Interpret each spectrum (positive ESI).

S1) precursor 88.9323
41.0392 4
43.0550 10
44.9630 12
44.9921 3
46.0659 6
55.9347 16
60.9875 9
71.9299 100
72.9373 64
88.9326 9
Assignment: Likely inorganic or metal-containing ion.

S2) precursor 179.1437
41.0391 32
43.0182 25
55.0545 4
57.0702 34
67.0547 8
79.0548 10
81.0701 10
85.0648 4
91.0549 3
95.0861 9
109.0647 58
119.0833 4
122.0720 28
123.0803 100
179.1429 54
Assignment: Ion C12H19O+, likely [M+H]+ of C12H18O; structure open.
Fragment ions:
  179.1429 C12H19O+ (precursor)
  123.0803 C8H11O+
  122.0720 C8H10O+•
  109.0647 C7H9O+
  95.0861 C7H11+
  85.0648 C5H9O+
  81.0701 C6H9+
  79.0548 C6H7+
  67.0547 C5H7+
  57.0702 C4H9+
  55.0545 C4H7+
  43.0182 C2H3O+
  41.0391 C3H5+

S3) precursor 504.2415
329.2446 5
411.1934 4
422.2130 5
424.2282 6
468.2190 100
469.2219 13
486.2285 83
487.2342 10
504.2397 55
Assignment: Mass differences fit H2O to 486.2285, 2 H2O to 468.2190. Formula: undetermined. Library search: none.

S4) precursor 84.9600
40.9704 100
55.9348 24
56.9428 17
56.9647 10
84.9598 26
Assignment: Likely inorganic or metal-containing ion.

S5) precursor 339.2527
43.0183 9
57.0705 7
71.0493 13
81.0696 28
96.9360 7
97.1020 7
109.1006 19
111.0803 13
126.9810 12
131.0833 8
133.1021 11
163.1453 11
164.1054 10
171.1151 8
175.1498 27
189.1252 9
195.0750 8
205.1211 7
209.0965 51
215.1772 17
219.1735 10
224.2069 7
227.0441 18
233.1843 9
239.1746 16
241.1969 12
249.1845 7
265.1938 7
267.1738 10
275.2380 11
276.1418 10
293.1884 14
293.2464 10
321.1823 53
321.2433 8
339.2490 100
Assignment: Mass differences fit CH2O2 to 293.2464. By mass alone: 111.0803 C7H11O+, 109.1006 C8H13+, 81.0696 C6H9+, 71.0493 C4H7O+, 57.0705 C4H9+, 43.0183 C2H3O+. Formula: undetermined. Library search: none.

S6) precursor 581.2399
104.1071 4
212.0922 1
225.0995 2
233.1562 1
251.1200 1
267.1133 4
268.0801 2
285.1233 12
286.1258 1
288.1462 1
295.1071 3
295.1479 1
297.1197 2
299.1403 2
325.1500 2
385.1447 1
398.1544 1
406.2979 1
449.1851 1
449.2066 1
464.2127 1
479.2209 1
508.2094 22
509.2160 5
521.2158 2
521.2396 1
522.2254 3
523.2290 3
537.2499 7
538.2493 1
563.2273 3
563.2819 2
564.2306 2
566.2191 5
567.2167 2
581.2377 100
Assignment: Ion C33H33N4O6+, likely [M+H]+ of C33H32N4O6; structure open. Likely class: Tetrapyrroles and derivatives.
Chance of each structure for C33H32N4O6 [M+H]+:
  C=CC1=C(C)C(=Cc2[nH]c(C=C3NC(=O)C(C=CC(=O)O)=C3C)c(C)c2C=C)N=C1C=C1NC(=O)C(CCC(=O)O)=C1C (in silico), p=0.08
  CCC1=C(C)C2=NC1=CC1=NC(=CC3=NC(=CC4=NC(=C2)C(C(=O)O)=C4C)C(C)=C3CCC(=O)O)C(CCC(=O)O)=C1C (in silico), p=0.03
  CC1=C(C)C2=NC1=CC1=NC(=CC3=NC(=CC4=NC(=C2)C(C)=C4CC(=O)O)C(C)=C3CCC(=O)O)C(CCC(=O)O)=C1C (in silico), p=0.03
  something else, p=0.86
Fragment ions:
  581.2377 C33H33N4O6+ (precursor)
  563.2273 C33H31N4O5+
  537.2499 C32H33N4O4+
  521.2158 C31H29N4O4+
  509.2160 C30H29N4O4+
  449.2066 C26H29N2O5+
  449.1851 C29H25N2O3+
  398.1544 C29H20NO+
  325.1500 C14H21N4O5+
  297.1197 C12H17N4O5+
  295.1479 C23H19+
  295.1071 C17H15N2O3+
  285.1233 C16H17N2O3+
  267.1133 C16H15N2O2+
  212.0922 C10H14NO4+
  104.1071 C5H14NO+

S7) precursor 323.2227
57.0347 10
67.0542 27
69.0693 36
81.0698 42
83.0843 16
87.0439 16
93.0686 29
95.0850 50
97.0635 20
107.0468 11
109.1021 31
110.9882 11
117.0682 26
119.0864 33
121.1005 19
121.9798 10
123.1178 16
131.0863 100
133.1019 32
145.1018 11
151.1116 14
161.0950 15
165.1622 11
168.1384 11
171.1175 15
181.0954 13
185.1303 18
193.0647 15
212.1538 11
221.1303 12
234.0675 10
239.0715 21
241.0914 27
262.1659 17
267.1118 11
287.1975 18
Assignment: Ion formula probably C19H31O4+.
Fragment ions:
  171.1175 C13H15+
  161.0950 C11H13O+
  151.1116 C10H15O+
  145.1018 C11H13+
  133.1019 C10H13+
  131.0863 C10H11+
  121.1005 C9H13+
  119.0864 C9H11+
  109.1021 C8H13+
  95.0850 C7H11+
  87.0439 C4H7O2+
  81.0698 C6H9+
  69.0693 C5H9+
  67.0542 C5H7+

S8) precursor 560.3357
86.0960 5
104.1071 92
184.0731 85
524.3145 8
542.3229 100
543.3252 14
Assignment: Probably LPC 20:4;O, C28H50NO8P, as [M+H]+.
Fragment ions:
  542.3229 C28H49NO7P+
  524.3145 C28H47NO6P+
  184.0731 C5H15NO4P+
  104.1071 C5H14NO+
  86.0960 C5H12N+

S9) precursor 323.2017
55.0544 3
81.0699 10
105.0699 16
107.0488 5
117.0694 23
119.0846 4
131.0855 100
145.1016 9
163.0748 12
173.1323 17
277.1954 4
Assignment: Ion C22H27O2+, likely [M+H]+ of C22H26O2; structure open.
Fragment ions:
  277.1954 C21H25+
  173.1323 C13H17+
  163.0748 C10H11O2+
  145.1016 C11H13+
  131.0855 C10H11+
  117.0694 C9H9+
  107.0488 C7H7O+
  105.0699 C8H9+
  81.0699 C6H9+

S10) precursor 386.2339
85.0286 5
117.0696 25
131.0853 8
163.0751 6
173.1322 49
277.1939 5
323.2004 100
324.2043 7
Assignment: [M+NH4]+ of C23H28O4; best candidate, uncertain: CC(C(=O)O)c1ccc(CCCCCc2ccc(C(C)C(=O)O)cc2)cc1. Likely class: Prenol lipids.
Chance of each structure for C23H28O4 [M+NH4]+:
  CC(C(=O)O)c1ccc(CCCCCc2ccc(C(C)C(=O)O)cc2)cc1, p=0.54
  2-[4-[7-[4-(carboxymethyl)phenyl]heptyl]phenyl]acetic acid, O=C(O)Cc1ccc(CCCCCCCc2ccc(CC(=O)O)cc2)cc1, p=0.09
  CC(C(=O)O)c1ccc(CC(C)(C)Cc2ccc(C(C)C(=O)O)cc2)cc1, p=0.05
  something else, p=0.32
Fragment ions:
  323.2004 C22H27O2+
  277.1939 C21H25+
  173.1322 C13H17+
  163.0751 C10H11O2+
  131.0853 C10H11+
  117.0696 C9H9+
  85.0286 C4H5O2+

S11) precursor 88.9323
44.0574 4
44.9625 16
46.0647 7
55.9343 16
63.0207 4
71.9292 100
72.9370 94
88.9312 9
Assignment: Likely inorganic or metal-containing ion.

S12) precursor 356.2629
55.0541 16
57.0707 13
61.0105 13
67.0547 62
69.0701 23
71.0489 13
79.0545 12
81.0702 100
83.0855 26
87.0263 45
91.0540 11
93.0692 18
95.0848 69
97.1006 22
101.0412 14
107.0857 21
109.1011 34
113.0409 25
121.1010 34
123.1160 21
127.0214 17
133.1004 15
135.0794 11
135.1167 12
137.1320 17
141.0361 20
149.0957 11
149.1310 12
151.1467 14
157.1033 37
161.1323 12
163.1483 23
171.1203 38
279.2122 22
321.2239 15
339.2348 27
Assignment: Mass differences fit NH3 to 339.2348, H2O + NH3 to 321.2239. Ranked ion formulas (unconfirmed): C20H38NO2S+ (86% of fragment height). The first would be C20H37NO2S as [M+H]+. If C20H38NO2S+: fragment formulas: 339.2348 C20H35O2S+, 321.2239 C20H33OS+, 171.1203 C10H19S+, 163.1483 C12H19+, 161.1323 C12H17+, 149.0957 C10H13O+, 141.0361 C7H9OS+, 137.1320 C10H17+, 135.1167 C10H15+, 135.0794 C9H11O+, 133.1004 C10H13+, 127.0214 C6H7OS+, 123.1160 C9H15+, 121.1010 C9H13+, 113.0409 C6H9S+, 109.1011 C8H13+, 107.0857 C8H11+, 101.0412 C5H9S+, 97.1006 C7H13+, 95.0848 C7H11+, 93.0692 C7H9+, 91.0540 C7H7+, 87.0263 C4H7S+, 83.0855 C6H11+, 81.0702 C6H9+, 79.0545 C6H7+, 71.0489 C4H7O+, 69.0701 C5H9+, 67.0547 C5H7+, 61.0105 C2H5S+, 57.0707 C4H9+, 55.0541 C4H7+. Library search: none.

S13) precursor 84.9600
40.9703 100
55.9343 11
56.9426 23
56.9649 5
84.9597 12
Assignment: Likely inorganic or metal-containing ion.

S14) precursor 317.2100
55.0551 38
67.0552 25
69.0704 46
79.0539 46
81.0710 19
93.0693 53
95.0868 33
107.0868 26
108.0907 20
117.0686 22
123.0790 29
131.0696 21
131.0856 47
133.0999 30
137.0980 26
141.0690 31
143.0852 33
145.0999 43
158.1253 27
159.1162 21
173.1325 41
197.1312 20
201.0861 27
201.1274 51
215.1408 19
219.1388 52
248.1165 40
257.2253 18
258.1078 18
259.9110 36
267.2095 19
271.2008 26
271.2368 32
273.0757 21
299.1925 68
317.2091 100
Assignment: By mass alone: 173.1325 C13H17+, 159.1162 C12H15+, 143.0852 C11H11+, 131.0856 C10H11+, 93.0693 C7H9+, 79.0539 C6H7+, 69.0704 C5H9+. Formula: undetermined. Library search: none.

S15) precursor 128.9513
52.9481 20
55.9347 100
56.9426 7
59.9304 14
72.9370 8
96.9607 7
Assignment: Likely inorganic or metal-containing ion.

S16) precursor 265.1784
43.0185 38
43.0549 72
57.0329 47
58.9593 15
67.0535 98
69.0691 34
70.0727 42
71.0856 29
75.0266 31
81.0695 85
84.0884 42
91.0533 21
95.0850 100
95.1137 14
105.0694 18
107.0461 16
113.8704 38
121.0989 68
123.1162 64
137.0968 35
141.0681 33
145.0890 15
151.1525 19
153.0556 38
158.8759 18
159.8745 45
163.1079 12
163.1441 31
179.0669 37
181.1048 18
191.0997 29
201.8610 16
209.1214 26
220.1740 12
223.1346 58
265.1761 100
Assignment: By mass alone: 123.1162 C9H15+, 105.0694 C8H9+, 95.0850 C7H11+, 81.0695 C6H9+, 71.0856 C5H11+, 69.0691 C5H9+, 67.0535 C5H7+, 57.0329 C3H5O+, 43.0549 C3H7+, 43.0185 C2H3O+. Formula: undetermined. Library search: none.

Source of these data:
Sample origin: Homo sapiens
Acquired on: 6545 Q-TOF LC/MS
Dose: 40 uL injection
Data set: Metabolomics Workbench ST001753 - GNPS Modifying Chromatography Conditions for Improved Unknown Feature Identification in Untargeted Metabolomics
Keywords: GNPS
Repository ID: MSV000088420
